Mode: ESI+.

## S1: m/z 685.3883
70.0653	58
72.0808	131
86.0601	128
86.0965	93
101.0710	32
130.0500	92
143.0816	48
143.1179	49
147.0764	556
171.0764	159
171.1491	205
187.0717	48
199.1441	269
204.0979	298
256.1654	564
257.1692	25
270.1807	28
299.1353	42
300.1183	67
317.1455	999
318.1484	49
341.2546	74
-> Tentative composition C30H53N8O10+. Retention time: 170 s.
Peak formulas, by exact mass: 70.0653 C4H8N+; 72.0808 C4H10N+; 86.0601 C4H8NO+; 86.0965 C5H12N+; 130.0500 C5H8NO3+; 143.0816 C6H11N2O2+; 143.1179 C7H15N2O+; 147.0764 C5H11N2O3+; 171.0764 C7H11N2O3+; 171.1491 C9H19N2O+; 199.1441 C10H19N2O2+; 204.0979 C7H14N3O4+; 256.1654 C12H22N3O3+; 299.1353 C12H19N4O5+; 300.1183 C12H18N3O6+; 317.1455 C12H21N4O6+; 341.2546 C17H33N4O3+

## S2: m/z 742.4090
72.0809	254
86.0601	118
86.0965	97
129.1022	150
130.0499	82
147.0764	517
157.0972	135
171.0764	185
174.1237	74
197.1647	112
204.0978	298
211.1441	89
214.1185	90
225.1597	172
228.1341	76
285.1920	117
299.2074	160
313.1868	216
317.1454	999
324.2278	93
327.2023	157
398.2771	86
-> Tentative composition C32H56N9O11+. Retention time: 176 s.
Peak formulas, by exact mass: 72.0809 C4H10N+; 86.0601 C4H8NO+; 86.0965 C5H12N+; 129.1022 C6H13N2O+; 130.0499 C5H8NO3+; 147.0764 C5H11N2O3+; 157.0972 C7H13N2O2+; 171.0764 C7H11N2O3+; 174.1237 C7H16N3O2+; 197.1647 C11H21N2O+; 204.0978 C7H14N3O4+; 211.1441 C11H19N2O2+; 214.1185 C9H16N3O3+; 225.1597 C12H21N2O2+; 228.1341 C10H18N3O3+; 285.1920 C13H25N4O3+; 299.2074 C14H27N4O3+; 324.2278 C17H30N3O3+

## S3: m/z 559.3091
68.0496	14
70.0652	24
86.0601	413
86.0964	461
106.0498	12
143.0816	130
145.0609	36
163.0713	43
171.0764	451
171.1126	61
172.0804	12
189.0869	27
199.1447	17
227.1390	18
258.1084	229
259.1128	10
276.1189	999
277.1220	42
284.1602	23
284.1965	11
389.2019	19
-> Tentative composition C24H43N6O9+. This scan alone may not settle the call. Retention time: 175 s.
Peak formulas, by exact mass: 86.0601 C4H8NO+; 86.0964 C5H12N+; 143.0816 C6H11N2O2+; 163.0713 C5H11N2O4+; 171.0764 C7H11N2O3+; 171.1126 C8H15N2O2+; 258.1084 C10H16N3O5+; 276.1189 C10H18N3O6+

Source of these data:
Organism listed for the study: Mammalia
MS platform: Q Exactive
Material: in vitro digested food
Method: LC-MS/MS, Q Exactive, DDA
Extract: 50% methanol
Title: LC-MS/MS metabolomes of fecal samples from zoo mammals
